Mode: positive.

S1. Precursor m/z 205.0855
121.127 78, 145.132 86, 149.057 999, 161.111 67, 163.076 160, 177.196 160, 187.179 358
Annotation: Ion formula probably C12H13O3+. This scan alone may not settle the call. Some main peaks are unassigned, so the spectrum may be mixed. RT 13.4 min.

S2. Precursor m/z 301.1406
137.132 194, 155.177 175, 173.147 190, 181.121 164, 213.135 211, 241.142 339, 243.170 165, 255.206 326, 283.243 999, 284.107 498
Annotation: Ion formula probably C16H22NaO4+. Some main peaks are unassigned, so the spectrum may be mixed. RT 13.3 min.

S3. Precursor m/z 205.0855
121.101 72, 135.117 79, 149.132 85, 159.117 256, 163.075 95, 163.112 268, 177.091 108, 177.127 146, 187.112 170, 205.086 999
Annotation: Ion formula probably C12H13O3+. This scan alone may not settle the call. RT 13.4 min.

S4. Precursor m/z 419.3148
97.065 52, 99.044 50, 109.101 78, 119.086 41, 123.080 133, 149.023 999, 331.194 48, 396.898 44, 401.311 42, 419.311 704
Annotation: Tentative formulas, best first: C26H43O4+ 0.67. If right, neutral C26H42O4, [M+H]+. Under C26H43O4+: fragments: 149.023 C8H5O3+, 123.080 C8H11O+, 119.086 C9H11+, 109.101 C8H13+, 99.044 C5H7O2+, 97.065 C6H9O+. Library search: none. RT 13.4 min.

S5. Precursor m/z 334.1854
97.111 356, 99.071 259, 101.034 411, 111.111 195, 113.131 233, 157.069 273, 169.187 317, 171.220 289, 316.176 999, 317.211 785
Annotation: Ion formula probably C15H28NO7+. This scan alone may not settle the call. Some main peaks are unassigned, so the spectrum may be mixed. RT 13.4 min.

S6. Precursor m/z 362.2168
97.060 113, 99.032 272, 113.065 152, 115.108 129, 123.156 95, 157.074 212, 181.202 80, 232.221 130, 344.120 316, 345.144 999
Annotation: Ion formula C17H32NO7+; adduct and structure open. This scan alone may not settle the call. Some main peaks are unassigned, so the spectrum may be mixed. RT 13.4 min.

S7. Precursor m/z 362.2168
95.085 239 "C7H11+", 97.065 867 "C6H9O+", 99.044 999 "C5H7O2+", 101.059 246 "C5H9O2+", 111.080 193 "C7H11O+", 113.060 625 "C6H9O2+", 115.076 307 "C6H11O2+", 119.086 347 "C9H11+", 123.080 374 "C8H11O+", 131.070 211 "C6H11O3+"
Annotation: C17H32NO7+; most likely C17H28O7 as [M+NH4]+. No structure assigned. RT 13.3 min.

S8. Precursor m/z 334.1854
97.065 999 "C6H9O+", 99.044 384 "C5H7O2+", 101.059 366 "C5H9O2+", 113.059 441 "C6H9O2+", 115.075 518 "C6H11O2+", 123.080 598 "C8H11O+", 169.087 447, 274.182 376, 316.191 707, 316.223 350
Annotation: C15H28NO7+; most likely C15H24O7 as [M+NH4]+. No structure assigned. This scan alone may not settle the call. RT 13.4 min.

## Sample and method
Organism: Homo sapiens
Mass spectrometer: LTQ Orbitrap Velos
Sample: method: lipidomics LC-MS/MS positive mode, LTQ Orbitrap Velos; extract: chloroform/methanol lipid phase (MPLEx); treatment: mock infection (no virus); material: hepatocarcinoma cell line cells; time: 48 h
Data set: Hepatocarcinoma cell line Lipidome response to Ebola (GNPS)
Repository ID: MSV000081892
